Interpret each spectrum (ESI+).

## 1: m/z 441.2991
55.0545 75 C4H7+
57.0701 97 C4H9+
69.0699 444 C5H9+
71.0491 75 C4H7O+
81.0698 115 C6H9+
83.0854 134 C6H11+
85.0647 999 C5H9O+
93.0697 75 C7H9+
95.0854 115 C7H11+
107.0853 103 C8H11+
109.0646 99 C7H9O+
109.1010 70 C8H13+
121.1010 80 C9H13+
123.1166 82 C9H15+
125.1323 77 C9H17+
135.1167 60 C10H15+
145.1011 52 C11H13+
147.1165 66 C11H15+
149.1322 213 C11H17+
155.1427 185 C10H19O+
173.0957 56 C12H13O+
191.1064 136 C12H15O2+
203.0702 51 C12H11O3+
219.2104 54 C16H27+
315.2243 367
316.2273 56
409.2979 87
423.2862 91
Call: Likely formula C28H40O4 ([M+H]+, ion C28H41O4+). Confidence 0.74. Retention 8.6 min.

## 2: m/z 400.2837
69.0699 112 C5H9+
81.0698 167 C6H9+
84.0442 110 C4H6NO+
93.0698 120 C7H9+
95.0854 175 C7H11+
105.0697 238 C8H9+
107.0853 235 C8H11+
109.1010 152 C8H13+
119.0854 165 C9H11+
120.0442 484 C7H6NO+
121.1009 112 C9H13+
138.0547 105 C7H8NO2+
145.1010 329 C11H13+
147.1165 103 C11H15+
149.1322 133 C11H17+
156.1017 305 C8H14NO2+
159.1165 156 C12H15+
163.1478 105 C12H19+
178.0861 134 C10H12NO2+
182.1171 103 C10H16NO2+
187.1478 158 C14H19+
188.0552 111
196.0966 344 C10H14NO3+
200.0915 388
201.1635 999 C15H21+
382.2348 141
382.2740 357 C25H36NO2+ loss of H2O
400.2844 409 precursor
Call: Likely formula C25H37NO3 ([M+H]+, ion C25H38NO3+). Confidence 0.87. Retention 8.5 min.
Ranked candidates for C25H37NO3 [M+H]+: CC=C(C)C1C(C)=CC2CCCC(C)C2C1C(=O)C1=C(O)C(C(C)C)N(C)C1=O, p=0.30; CC=C(C)C1C(C)=CC2CCCC(C)C2C1C(O)=C1C(=O)NC(C(C)CC)C1=O (in silico), p=0.04; not listed, p=0.66

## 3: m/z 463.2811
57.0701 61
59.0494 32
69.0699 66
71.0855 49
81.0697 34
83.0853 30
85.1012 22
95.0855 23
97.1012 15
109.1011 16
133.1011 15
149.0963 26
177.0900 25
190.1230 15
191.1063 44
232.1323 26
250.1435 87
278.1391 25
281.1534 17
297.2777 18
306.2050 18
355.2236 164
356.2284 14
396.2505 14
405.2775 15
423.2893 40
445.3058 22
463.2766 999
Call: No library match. Formula: undetermined. By mass alone: 149.0963 C10H13O+, 133.1011 C10H13+, 109.1011 C8H13+, 97.1012 C7H13+, 95.0855 C7H11+, 85.1012 C6H13+, 83.0853 C6H11+, 81.0697 C6H9+, 71.0855 C5H11+, 69.0699 C5H9+, 59.0494 C3H7O+, 57.0701 C4H9+. Retention 8.7 min.

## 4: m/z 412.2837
57.0701 47 C4H9+
69.0699 233 C5H9+
83.0854 82 C6H11+
95.0854 72 C7H11+
97.0646 46 C6H9O+
107.0854 49 C8H11+
109.1010 65 C8H13+
119.0854 59 C9H11+
143.0853 86 C11H11+
170.1173 167 C9H16NO2+
173.0958 72 C12H13O+
182.1173 685 C10H16NO2+
191.1063 117 C12H15O2+
196.0964 102 C10H14NO3+
196.1332 66 C11H18NO2+
201.1634 49 C15H21+
213.1634 157 C16H21+
214.1070 999
215.1105 69
217.1945 85 C16H25+
224.1642 65 C13H22NO2+
225.1635 109 C17H21+
231.1738 95 C16H23O+
384.2891 87 C25H38NO2+ loss of CO
393.3139 61
394.2731 267 C26H36NO2+ loss of H2O
395.2769 56
412.2828 628 precursor
Call: Ion formula C26H38NO3+; adduct and structure open. Likely class: Prenol lipids. Confidence 0.99. Retention 8.6 min.

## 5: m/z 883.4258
71.0855 303 C5H11+
81.0334 67 C5H5O+
86.0963 11
95.0853 11
97.0283 54 C5H5O2+
99.0803 314 C6H11O+
100.0836 12
109.0283 261 C6H5O2+
111.0440 15 C6H7O2+
127.0388 142 C6H7O3+
139.0392 14 C7H7O3+
169.0493 50 C8H9O4+
184.0731 14
285.1339 15
307.1144 30 C14H20NaO6+
367.1360 12
423.1975 15 C20H32NaO8+
441.2079 12
472.2617 11
483.2194 19 C22H36NaO10+
609.2499 21 C28H42NaO13+
707.3237 22 C34H52NaO14+
763.3828 13
767.3432 71 C36H56NaO16+
768.3472 16
823.4064 109 C40H64NaO16+ loss of C2H4O2
824.4047 26
883.4251 999 precursor
Call: Likely formula C42H68O18 ([M+Na]+, ion C42H68NaO18+). Confidence 0.79. Retention 8.6 min.

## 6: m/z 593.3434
194.1176 28
262.2525 34
264.2679 21
313.1039 999 C16H18NaO5+
314.1076 87
354.1303 55
453.3064 20
593.3433 914 precursor
Call: Likely formula C34H50O7 ([M+Na]+, ion C34H50NaO7+). Confidence 0.82. Retention 8.7 min.

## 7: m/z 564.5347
57.0702 30
62.0602 447 C2H8NO+
69.0698 69 C5H9+
81.0697 34
83.0854 41 C6H11+
89.0596 36
95.0855 23
109.1010 23
133.0857 27
184.1695 176 C11H22NO+
282.2786 840 C18H36NO+
283.2859 75
300.2891 265 C18H38NO2+
301.2913 23
308.2941 999 C20H38NO+
309.2763 613
310.2817 89
326.3046 309 C20H40NO2+
327.3097 26
459.3448 20
Call: Likely formula C36H69NO3 ([M+H]+, ion C36H70NO3+). Likely class: Fatty Acyls. Confidence 0.89. Retention 8.7 min.
Ranked candidates for C36H69NO3 [M+H]+: N-hexadecanoyl-N-(2-hydroxyethyl)octadec-9-enamide, CCCCCCCCC=CCCCCCCCC(=O)N(CCO)C(=O)CCCCCCCCCCCCCCC, p=0.19; CCCCCCCCC=CCCCCCCCC(=O)NCCOC(=O)CCCCCCCCCCCCCCC (in silico), p=0.10; CCCCCCCCC=CCCCCCCCC(=O)OCCNC(=O)CCCCCCCCCCCCCCC (in silico), p=0.07; not listed, p=0.64

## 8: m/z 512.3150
69.0698 287 C5H9+
95.0853 172 C7H11+
107.0853 187 C8H11+
109.1010 283 C8H13+
133.1010 167 C10H13+
147.1165 162 C11H15+
157.1008 277 C12H13+
159.1165 173 C12H15+
171.1164 174 C13H15+
173.1322 206 C13H17+
187.1478 313 C14H19+
200.0703 481 C12H10NO2+
201.1634 295 C15H21+
213.1634 331 C16H21+
214.0858 227 C13H12NO2+
216.0651 211 C12H10NO3+
227.1790 344 C17H23+
232.0600 814
242.0806 665 C14H12NO3+
281.2258 260 C21H29+
283.2414 999 C21H31+
318.1483 226 C21H20NO2+
344.1634 161 C23H22NO2+
358.1792 154 C24H24NO2+
370.1794 211 C25H24NO2+
398.2102 188 C27H28NO2+
494.3045 413 C34H40NO2+ loss of H2O
512.3149 216 precursor
Call: Ion formula probably C34H42NO3+. Confidence 0.57. Retention 8.5 min.

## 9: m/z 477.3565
57.0701 135 C4H9+
69.0699 653 C5H9+
81.0698 72 C6H9+
83.0854 218 C6H11+
95.0854 79 C7H11+
97.1011 56 C7H13+
107.0853 44 C8H11+
109.1010 61 C8H13+
121.1010 42 C9H13+
123.1167 41 C9H15+
125.1323 119 C9H17+
133.1010 45 C10H13+
143.0701 103 C7H11O3+
147.1165 41 C11H15+
159.1165 40 C12H15+
261.1843 61 C17H25O2+
275.2002 52 C18H27O2+
285.1847 147
303.1950 250 C19H27O3+
309.2783 999 C20H37O2+
310.2817 327
321.2050 96 C19H29O4+
385.3095 55 C26H41O2+ loss of C3H8O3
403.3204 41 C26H43O3+ loss of C3H6O2
409.3091 55 C28H41O2+ loss of CH8O3
427.3197 210 C28H43O3+ loss of CH6O2
428.3232 41
445.3305 96 C28H45O4+ loss of CH4O
Call: Likely formula C29H48O5 ([M+H]+, ion C29H49O5+). Likely class: Steroids and steroid derivatives. Confidence 0.75. Retention 8.6 min.

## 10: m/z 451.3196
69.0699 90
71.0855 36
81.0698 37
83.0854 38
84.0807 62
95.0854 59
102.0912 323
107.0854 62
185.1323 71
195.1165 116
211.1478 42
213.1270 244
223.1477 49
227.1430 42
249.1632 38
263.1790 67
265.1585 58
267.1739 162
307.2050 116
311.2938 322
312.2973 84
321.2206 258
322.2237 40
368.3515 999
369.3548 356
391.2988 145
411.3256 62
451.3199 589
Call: Ion formula probably C30H43O3+. Retention 8.6 min.

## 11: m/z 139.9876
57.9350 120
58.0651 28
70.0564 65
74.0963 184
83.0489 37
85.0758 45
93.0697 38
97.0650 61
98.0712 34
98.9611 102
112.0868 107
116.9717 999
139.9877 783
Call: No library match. Formula: undetermined. Retention 8.5 min.

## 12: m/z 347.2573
57.0701 165 C4H9+
69.0699 661 C5H9+
81.0698 117 C6H9+
83.0854 253 C6H11+
93.0697 168 C7H9+
95.0854 194 C7H11+
97.1009 54 C7H13+
107.0854 180 C8H11+
109.1011 125 C8H13+
119.0854 54 C9H11+
121.1011 146 C9H13+
123.1166 63 C9H15+
125.1323 180 C9H17+
135.1165 108 C10H15+
145.1009 81 C11H13+
147.1166 116 C11H15+
149.1322 709 C11H17+
163.1477 93 C12H19+
173.0959 74 C12H13O+
191.1064 330 C12H15O2+
219.2104 182 C16H27+
227.1424 55
231.1377 100 C15H19O2+
245.1532 162 C16H21O2+
251.0183 125
315.2311 999 C21H31O2+ loss of CH4O
316.2349 149
347.2583 85 precursor
Call: Likely formula C22H34O3 ([M+H]+, ion C22H35O3+). Confidence 0.82. Retention 8.5 min.
Ranked candidates for C22H34O3 [M+H]+: Volemolide, COC12CCC3(C)C(CCC3C(C)C=CC(C)C(C)C)C1=CC(=O)O2, p=0.43; COC(=O)C1=CC(=O)CCC2(C)C1CCC2C(C)C=CC(C)C(C)C, p=0.06; Demethylincisterol A5, CC(=CC(C)C1CCC2C3=CC(=O)OC3(O)CCC21C)C(C)C(C)C, p=0.04; not listed, p=0.47

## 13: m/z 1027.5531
95.0490 20
101.0596 27
105.0697 44 C8H9+
107.0489 111 C7H7O+
133.0646 180 C9H9O+
135.0801 999 C9H11O+
136.0835 35
145.0645 25
147.0801 42 C10H11O+
161.0957 34
173.0957 363 C12H13O+
175.1114 38
191.1063 235 C12H15O2+
199.1322 21
209.1167 23
235.1322 20
267.1374 24
285.1479 111 C18H21O3+
309.2053 99 C18H29O4+
325.1789 257 C21H25O3+
326.1824 24
327.1947 39
419.2206 21
457.2361 69 C30H33O4+
475.2467 21
609.3183 45 C39H45O6+
741.3756 39
Call: Ion formula probably C63H79O12+. Confidence 0.52. Retention 8.5 min.

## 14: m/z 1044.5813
101.0595 27
107.0489 111 C7H7O+
133.0646 84 C9H9O+
135.0801 999 C9H11O+
136.0835 39
145.0645 21
147.0801 39
161.0957 35
173.0958 311 C12H13O+
175.1114 35
191.1063 395 C12H15O2+
253.1429 24
267.1375 37
285.1478 39
309.2054 106 C18H29O4+
325.1790 216 C21H25O3+
326.1824 21
327.1946 42 C21H27O3+
419.2205 35
457.2362 62 C30H33O4+
475.2466 40 C30H35O5+
609.3189 41 C39H45O6+
741.3759 37
Call: Likely formula C63H78O12 ([M+NH4]+, ion C63H82NO12+). Confidence 0.77. Retention 8.5 min.

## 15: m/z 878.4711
67.0543 34
71.0855 380 C5H11+
81.0334 73 C5H5O+
81.0698 36
95.0854 29
97.0283 57 C5H5O2+
99.0803 870 C6H11O+
100.0835 26
109.0283 999 C6H5O2+
110.0315 33
127.0387 361 C6H7O3+
135.0802 68 C9H11O+
139.0387 63 C7H7O3+
169.0493 268 C8H9O4+
173.0955 21
225.1115 36
267.1215 24
285.1327 160 C14H21O6+
443.2254 29
550.2920 27
Call: Likely formula C42H68O18 ([M+NH4]+, ion C42H72NO18+). Confidence 0.83. Retention 8.6 min.

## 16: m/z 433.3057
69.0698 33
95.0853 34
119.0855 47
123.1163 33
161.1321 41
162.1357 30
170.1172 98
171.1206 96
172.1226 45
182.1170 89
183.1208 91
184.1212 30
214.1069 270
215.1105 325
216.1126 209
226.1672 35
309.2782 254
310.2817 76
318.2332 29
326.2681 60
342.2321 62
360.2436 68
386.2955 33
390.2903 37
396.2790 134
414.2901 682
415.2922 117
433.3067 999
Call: Ion formula probably C25H41N2O4+. Another ion of the same compound would help confirm this. Retention 8.6 min.

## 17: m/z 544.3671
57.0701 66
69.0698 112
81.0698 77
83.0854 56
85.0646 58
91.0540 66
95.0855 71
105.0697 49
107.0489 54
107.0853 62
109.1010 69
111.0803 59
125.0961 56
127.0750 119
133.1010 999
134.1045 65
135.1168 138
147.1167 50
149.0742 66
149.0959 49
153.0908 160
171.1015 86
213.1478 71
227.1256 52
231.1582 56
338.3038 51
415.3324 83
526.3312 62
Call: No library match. Formula: undetermined. By mass alone: 171.1015 C9H15O3+, 153.0908 C9H13O2+, 135.1168 C10H15+, 133.1010 C10H13+, 127.0750 C7H11O2+, 125.0961 C8H13O+, 111.0803 C7H11O+, 109.1010 C8H13+, 107.0853 C8H11+, 107.0489 C7H7O+, 95.0855 C7H11+, 91.0540 C7H7+, 85.0646 C5H9O+, 83.0854 C6H11+, 81.0698 C6H9+, 69.0698 C5H9+, 57.0701 C4H9+. Retention 8.7 min.

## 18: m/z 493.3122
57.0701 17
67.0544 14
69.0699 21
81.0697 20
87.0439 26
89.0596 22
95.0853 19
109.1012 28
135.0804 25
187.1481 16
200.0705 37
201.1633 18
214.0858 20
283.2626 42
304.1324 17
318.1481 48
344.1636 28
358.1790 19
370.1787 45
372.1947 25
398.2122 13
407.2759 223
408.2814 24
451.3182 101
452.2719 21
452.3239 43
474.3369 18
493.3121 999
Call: Ion formula probably C26H46NaO7+. Retention 8.5 min.

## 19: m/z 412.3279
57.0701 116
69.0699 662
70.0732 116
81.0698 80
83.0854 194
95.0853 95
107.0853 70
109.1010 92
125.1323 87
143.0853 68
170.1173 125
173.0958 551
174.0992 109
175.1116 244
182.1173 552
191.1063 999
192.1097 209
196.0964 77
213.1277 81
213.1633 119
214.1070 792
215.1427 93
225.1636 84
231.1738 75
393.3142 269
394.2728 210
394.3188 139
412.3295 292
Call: Ion formula probably C28H43O2+. The selected precursor is its M+1 isotope peak. Confidence 0.55. Retention 8.5 min.

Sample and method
Sample origin: Alternaria
Instrument: Q Exactive
Study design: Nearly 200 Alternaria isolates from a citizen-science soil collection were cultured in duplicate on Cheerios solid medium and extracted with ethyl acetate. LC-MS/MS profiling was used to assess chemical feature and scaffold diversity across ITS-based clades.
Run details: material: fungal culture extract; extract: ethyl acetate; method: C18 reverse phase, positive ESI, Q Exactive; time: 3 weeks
Data set: Chemical and Genetic Fungal Diversity
Keywords: LCMS, ALTERNARIA
Accession: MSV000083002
